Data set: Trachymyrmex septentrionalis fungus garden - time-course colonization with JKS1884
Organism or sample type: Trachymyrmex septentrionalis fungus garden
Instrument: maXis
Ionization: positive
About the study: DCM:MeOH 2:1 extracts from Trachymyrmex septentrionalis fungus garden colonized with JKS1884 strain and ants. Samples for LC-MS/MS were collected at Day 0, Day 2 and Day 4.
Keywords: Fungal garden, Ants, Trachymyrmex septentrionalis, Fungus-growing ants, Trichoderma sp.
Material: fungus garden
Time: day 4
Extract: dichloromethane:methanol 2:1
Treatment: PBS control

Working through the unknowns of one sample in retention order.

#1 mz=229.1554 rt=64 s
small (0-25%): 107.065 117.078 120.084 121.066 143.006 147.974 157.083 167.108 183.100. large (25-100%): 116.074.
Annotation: The ion is C11H21N2O3+. A better scan would help confirm this. Some main peaks are unassigned, so the spectrum may be mixed.

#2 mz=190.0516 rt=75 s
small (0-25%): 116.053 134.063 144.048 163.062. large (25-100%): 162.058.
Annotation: The ion is C7H12NO3S+. A better scan would help confirm this.

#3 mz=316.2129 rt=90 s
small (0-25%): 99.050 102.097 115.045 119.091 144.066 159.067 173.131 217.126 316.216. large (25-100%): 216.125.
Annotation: Tentatively COC(=O)CCC(=O)OCCN1C(C)(C)CC(O)CC1(C)C (C16H29NO5, [M+H]+). A better scan would help confirm this. Estimated probability 0.65.
Assigned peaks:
m/z 144.066 C6H10NO3+
m/z 159.067 C7H11O4+
m/z 216.125 C10H18NO4+
m/z 316.216 C16H30NO5+ (precursor)
Chance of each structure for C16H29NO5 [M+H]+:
COC(=O)CCC(=O)OCCN1C(C)(C)CC(O)CC1(C)C, p=0.65
C=C(CC(=O)OC)OOCCN1C(C)(C)CC(O)CC1(C)C, p=0.03
other, p=0.32

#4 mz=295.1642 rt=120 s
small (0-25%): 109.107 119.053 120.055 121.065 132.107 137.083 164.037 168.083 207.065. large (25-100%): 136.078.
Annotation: The ion is C15H23N2O4+. A better scan would help confirm this. Some main peaks are unassigned, so the spectrum may be mixed.

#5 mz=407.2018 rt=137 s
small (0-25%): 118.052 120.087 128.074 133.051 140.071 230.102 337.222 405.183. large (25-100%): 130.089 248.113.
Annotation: Tentative composition C17H31N2O9+. Estimated probability 0.58.
Assigned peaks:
m/z 133.051 C5H9O4+
m/z 140.071 C7H10NO2+
m/z 230.102 C10H16NO5+
m/z 248.113 C10H18NO6+

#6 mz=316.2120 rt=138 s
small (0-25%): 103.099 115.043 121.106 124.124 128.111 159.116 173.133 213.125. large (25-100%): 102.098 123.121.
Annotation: The ion is C16H30NO5+. A better scan would help confirm this. Some main peaks are unassigned, so the spectrum may be mixed.

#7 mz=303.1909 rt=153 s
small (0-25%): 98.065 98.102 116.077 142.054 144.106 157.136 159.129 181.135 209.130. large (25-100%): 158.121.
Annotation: Tentative composition C14H27N2O5+. A better scan would help confirm this. Some main peaks are unassigned, so the spectrum may be mixed.

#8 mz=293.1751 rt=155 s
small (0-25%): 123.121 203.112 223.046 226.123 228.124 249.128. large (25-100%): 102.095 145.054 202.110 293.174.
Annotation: Tentative composition C17H25O4+. A better scan would help confirm this. Some main peaks are unassigned, so the spectrum may be mixed.

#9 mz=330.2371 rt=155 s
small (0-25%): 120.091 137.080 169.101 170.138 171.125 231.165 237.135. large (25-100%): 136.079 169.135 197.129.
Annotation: Tentative composition C16H32N3O4+. A better scan would help confirm this.

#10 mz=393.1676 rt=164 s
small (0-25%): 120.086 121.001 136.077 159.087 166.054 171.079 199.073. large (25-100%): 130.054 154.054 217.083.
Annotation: Ion C16H29N2O7S+, likely [M+H]+ of C16H28N2O7S; structure open. Estimated probability 0.85.
Assigned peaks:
m/z 130.054 C8H6N2+•
m/z 136.077 C8H10NO+
m/z 154.054 C4H12NO3S+
m/z 166.054 C5H12NO3S+
m/z 199.073 C8H11N2O4+
m/z 217.083 C8H13N2O5+

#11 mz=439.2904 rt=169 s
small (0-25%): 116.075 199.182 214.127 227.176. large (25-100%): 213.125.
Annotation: [M+H]+ of C22H38N4O5; a weak lead is CCC(C)C(N)C(=O)NC(CC(C)C)C(=O)N1CCCC1C(=O)N1CCCC1C(=O)O or something close to it. Estimated probability 0.51.
Assigned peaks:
m/z 199.182 C11H23N2O+
m/z 213.125 C10H17N2O3+
Chance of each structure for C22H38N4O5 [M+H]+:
CCC(C)C(N)C(=O)NC(CC(C)C)C(=O)N1CCCC1C(=O)N1CCCC1C(=O)O, p=0.15
CCC(C)C(NC(=O)C(N)CC(C)C)C(=O)N1CCCC1C(=O)N1CCCC1C(=O)O (in silico), p=0.06
CC(C)CC(N)C(=O)NC(CC(C)C)C(=O)N1CCCC1C(=O)N1CCCC1C(=O)O (in silico), p=0.05
CCC(C)C(N)C(=O)NC(C(=O)N1CCCC1C(=O)N1CCCC1C(=O)O)C(C)CC (in silico), p=0.04
other, p=0.70

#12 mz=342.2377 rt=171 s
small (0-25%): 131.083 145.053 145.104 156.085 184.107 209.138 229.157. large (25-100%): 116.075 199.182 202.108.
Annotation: The ion is C17H32N3O4+. A better scan would help confirm this. Estimated probability 0.97.
Assigned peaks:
m/z 131.083 C5H11N2O2+
m/z 145.053 C9H7NO+•
m/z 199.182 C11H23N2O+
m/z 202.108 C9H16NO4+
m/z 229.157 C11H21N2O3+

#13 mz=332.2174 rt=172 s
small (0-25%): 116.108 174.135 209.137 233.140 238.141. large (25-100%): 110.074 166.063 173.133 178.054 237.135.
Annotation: Tentative composition C15H30N3O5+. A better scan would help confirm this. Estimated probability 0.85.
Assigned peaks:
m/z 116.108 C6H14NO+
m/z 166.063 C7H8N3O2+
m/z 173.133 C13H17+
m/z 233.140 C11H21O5+ loss of C4H9N3
Chance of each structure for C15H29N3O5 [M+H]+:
Ser-Ile-Ile, CCC(C)C(NC(=O)C(NC(=O)C(N)CO)C(C)CC)C(=O)O, p=0.10
Thr-Val-Leu, CC(C)CC(NC(=O)C(NC(=O)C(N)C(C)O)C(C)C)C(=O)O, p=0.10
Ser-Leu-Ile, CCC(C)C(NC(=O)C(CC(C)C)NC(=O)C(N)CO)C(=O)O, p=0.07
Thr-Val-Ile, CCC(C)C(NC(=O)C(NC(=O)C(N)C(C)O)C(C)C)C(=O)O, p=0.03
other, p=0.70

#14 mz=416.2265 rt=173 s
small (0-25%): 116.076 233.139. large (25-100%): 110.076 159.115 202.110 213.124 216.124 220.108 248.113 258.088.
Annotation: The ion is C20H34NO8+. A better scan would help confirm this.

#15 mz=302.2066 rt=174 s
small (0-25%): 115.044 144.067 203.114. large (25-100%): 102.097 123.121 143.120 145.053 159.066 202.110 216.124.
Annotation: Ion C14H28N3O4+, likely [M+H]+ of C14H27N3O4; structure open. A better scan would help confirm this. Estimated probability 0.77.
Assigned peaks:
m/z 143.120 C7H15N2O+
m/z 144.067 C6H10NO3+
m/z 145.053 C9H7NO+•
m/z 159.066 C7H11O4+
m/z 202.110 C9H16NO4+
m/z 216.124 C10H18NO4+ loss of C4H10N2
Chance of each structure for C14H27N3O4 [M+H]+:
Gly-Ile-Leu, CCC(C)C(NC(=O)CN)C(=O)NC(CC(C)C)C(=O)O, p=0.07
Gly-Ile-Ile, CCC(C)C(NC(=O)C(NC(=O)CN)C(C)CC)C(=O)O, p=0.07
Gly-Leu-Leu, CC(C)CC(NC(=O)C(CC(C)C)NC(=O)CN)C(=O)O, p=0.07
Gly-Leu-Ile, CCC(C)C(NC(=O)C(CC(C)C)NC(=O)CN)C(=O)O, p=0.06
Ala-Val-Leu, CC(C)CC(NC(=O)C(NC(=O)C(C)N)C(C)C)C(=O)O, p=0.03
other, p=0.70

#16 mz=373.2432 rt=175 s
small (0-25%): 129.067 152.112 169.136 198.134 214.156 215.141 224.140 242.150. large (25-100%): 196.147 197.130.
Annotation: Ion C17H33N4O5+, likely [M+H]+ of C17H32N4O5; structure open. Estimated probability 0.84.
Assigned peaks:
m/z 129.067 C5H9N2O2+
m/z 197.130 C10H17N2O2+
m/z 214.156 C10H20N3O2+
m/z 215.141 C10H19N2O3+
m/z 224.140 C11H18N3O2+
m/z 242.150 C11H20N3O3+

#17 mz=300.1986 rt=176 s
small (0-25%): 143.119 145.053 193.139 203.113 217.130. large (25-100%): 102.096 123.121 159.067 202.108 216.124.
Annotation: Probably not a sample metabolite as such: magnesium adduct ion, MgC12H31NO4Na+. Estimated probability 0.56.

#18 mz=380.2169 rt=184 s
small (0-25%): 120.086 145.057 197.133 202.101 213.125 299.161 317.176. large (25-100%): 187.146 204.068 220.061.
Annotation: Tentative composition C19H30N3O5+. Estimated probability 0.62.
Assigned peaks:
m/z 187.146 C9H19N2O2+
m/z 197.133 C15H17+
m/z 202.101 C13H14O2+•
m/z 204.068 C14H8N2+•
m/z 213.125 C10H17N2O3+
m/z 220.061 C11H10NO4+
m/z 299.161 C14H23N2O5+ loss of C5H7N
Chance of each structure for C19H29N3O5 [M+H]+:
Thr-Leu-Phe, CC(C)CC(NC(=O)C(N)C(C)O)C(=O)NC(Cc1ccccc1)C(=O)O, p=0.05
Leu-Thr-Phe, CC(C)CC(N)C(=O)NC(C(=O)NC(Cc1ccccc1)C(=O)O)C(C)O, p=0.04
Thr-Ile-Phe, CCC(C)C(NC(=O)C(N)C(C)O)C(=O)NC(Cc1ccccc1)C(=O)O, p=0.04
Ile-Thr-Phe, CCC(C)C(N)C(=O)NC(C(=O)NC(Cc1ccccc1)C(=O)O)C(C)O, p=0.04
other, p=0.83

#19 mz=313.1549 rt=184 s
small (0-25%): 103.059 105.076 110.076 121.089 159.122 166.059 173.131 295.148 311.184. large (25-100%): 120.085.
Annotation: The ion is C18H21N2O3+. Some main peaks are unassigned, so the spectrum may be mixed.

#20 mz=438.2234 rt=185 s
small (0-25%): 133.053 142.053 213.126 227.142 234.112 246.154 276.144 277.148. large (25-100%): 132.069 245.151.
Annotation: Ion C21H32N3O7+, likely [M+H]+ of C21H31N3O7; structure open. Estimated probability 0.85.
Assigned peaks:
m/z 132.069 C8H8N2+•
m/z 133.053 C8H7NO+•
m/z 142.053 C9H6N2+•
m/z 213.126 C10H17N2O3+
m/z 227.142 C11H19N2O3+
m/z 245.151 C11H21N2O4+
m/z 276.144 C12H22NO6+

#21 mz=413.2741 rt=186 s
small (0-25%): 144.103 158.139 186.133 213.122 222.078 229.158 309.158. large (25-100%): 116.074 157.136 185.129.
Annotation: Tentative composition C20H37N4O5+. A better scan would help confirm this. Some main peaks are unassigned, so the spectrum may be mixed.

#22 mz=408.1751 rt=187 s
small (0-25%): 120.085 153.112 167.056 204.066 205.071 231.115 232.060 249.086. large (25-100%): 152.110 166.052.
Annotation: Tentative composition C19H26N3O7+. Estimated probability 0.60.
Assigned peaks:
m/z 166.052 C11H6N2+•
m/z 204.066 C11H10NO3+
m/z 232.060 C12H10NO4+

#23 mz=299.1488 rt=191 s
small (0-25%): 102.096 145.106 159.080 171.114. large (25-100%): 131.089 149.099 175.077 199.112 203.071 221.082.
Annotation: The ion is C15H23O6+. A better scan would help confirm this. Some main peaks are unassigned, so the spectrum may be mixed.

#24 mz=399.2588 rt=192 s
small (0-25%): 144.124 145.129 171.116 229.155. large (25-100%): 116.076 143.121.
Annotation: Ion C19H35N4O5+, likely [M+H]+ of C19H34N4O5; structure open. Some main peaks are unassigned, so the spectrum may be mixed.

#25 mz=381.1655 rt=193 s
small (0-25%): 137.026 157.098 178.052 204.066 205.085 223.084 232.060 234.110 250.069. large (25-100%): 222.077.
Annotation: Ion C18H25N2O7+, likely [M+H]+ of C18H24N2O7; structure open. Class: Carboxylic acids and derivatives. Estimated probability 0.75.
Assigned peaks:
m/z 157.098 C7H13N2O2+
m/z 204.066 C11H10NO3+
m/z 222.077 C11H12NO4+
m/z 223.084 C8H15O7+
m/z 232.060 C12H10NO4+

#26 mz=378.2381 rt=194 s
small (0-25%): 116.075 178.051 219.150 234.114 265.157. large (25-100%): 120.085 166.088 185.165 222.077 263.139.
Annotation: Tentative composition C20H32N3O4+. Estimated probability 0.61.
Assigned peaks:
m/z 166.088 C9H12NO2+
m/z 178.051 C9H8NO3+
m/z 185.165 C10H21N2O+
m/z 219.150 C13H19N2O+
m/z 222.077 C11H12NO4+
m/z 234.114 C13H16NO3+
m/z 263.139 C14H19N2O3+
m/z 265.157 C14H21N2O3+

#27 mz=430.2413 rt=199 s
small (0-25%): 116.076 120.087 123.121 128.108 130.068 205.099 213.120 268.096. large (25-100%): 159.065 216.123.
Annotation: Tentative composition C21H36NO8+. A better scan would help confirm this. Estimated probability 0.70.
Assigned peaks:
m/z 128.108 C7H14NO+
m/z 159.065 C7H11O4+
m/z 216.123 C10H18NO4+
m/z 268.096 C13H16O6+•
Chance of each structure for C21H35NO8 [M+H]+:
COC(=O)CCC(=O)OCCN1C(C)(C)CC(OC(=O)CCC(=O)OC)CC1(C)C, p=0.41
other, p=0.59

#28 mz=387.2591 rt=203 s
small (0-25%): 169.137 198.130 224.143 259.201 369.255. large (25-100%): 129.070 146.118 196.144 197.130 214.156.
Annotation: Tentative composition C18H35N4O5+. Estimated probability 0.79.
Assigned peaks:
m/z 129.070 C10H9+
m/z 146.118 C7H16NO2+
m/z 197.130 C10H17N2O2+
m/z 198.130 C14H16N+
m/z 214.156 C10H20N3O2+
m/z 224.143 C13H20O3+•

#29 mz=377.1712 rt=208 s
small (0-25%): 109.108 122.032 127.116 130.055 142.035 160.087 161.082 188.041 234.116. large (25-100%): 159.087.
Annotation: Tentative composition C19H25N2O6+. A better scan would help confirm this. Some main peaks are unassigned, so the spectrum may be mixed.

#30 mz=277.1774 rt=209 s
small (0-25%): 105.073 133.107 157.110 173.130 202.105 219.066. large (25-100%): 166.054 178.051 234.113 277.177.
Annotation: Tentative composition C15H26NaO3+. A better scan would help confirm this. Some main peaks are unassigned, so the spectrum may be mixed.
